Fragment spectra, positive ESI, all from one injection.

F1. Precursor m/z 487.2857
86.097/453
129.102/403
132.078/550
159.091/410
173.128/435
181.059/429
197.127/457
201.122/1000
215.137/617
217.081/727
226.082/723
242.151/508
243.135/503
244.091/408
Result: Tentative composition C21H39N6O7+. Estimated probability 0.51. Eluted at 207 s.
Peaks:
  m/z 86.097 C5H12N+
  m/z 129.102 C6H13N2O+
  m/z 159.091 C10H11N2+
  m/z 173.128 C8H17N2O2+
  m/z 181.059 C6H7N5O2+•
  m/z 197.127 C10H17N2O2+
  m/z 217.081 C8H13N2O5+
  m/z 226.082 C9H12N3O4+
  m/z 243.135 C12H15N6+
  m/z 244.091 C7H12N6O4+•

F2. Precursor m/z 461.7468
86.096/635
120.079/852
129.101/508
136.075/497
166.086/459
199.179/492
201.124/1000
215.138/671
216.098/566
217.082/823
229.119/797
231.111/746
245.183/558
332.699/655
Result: Small ions: 166.086 C9H12NO2+, 136.075 C8H10NO+, 86.096 C5H12N+. Possible markers: 136.075 (tyrosine immonium), 86.096 (leucine or isoleucine immonium). Eluted at 207 s.

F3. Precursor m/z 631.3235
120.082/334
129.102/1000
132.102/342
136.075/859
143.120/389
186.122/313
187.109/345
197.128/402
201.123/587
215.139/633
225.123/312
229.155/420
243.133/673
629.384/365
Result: Small ions: 136.075 C8H10NO+, 129.102 C6H13N2O+. Possible markers: 136.075 (tyrosine immonium). Eluted at 207 s.

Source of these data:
Organism: Homo sapiens
Mass spectrometer: maXis
This injection: material: sputum; extract: ethyl acetate and methanol; clinical group: cystic fibrosis; method: Bruker maXis Impact II, C18 reversed-phase LC-MS/MS
Project: Longitudinal CF Sputum Samples
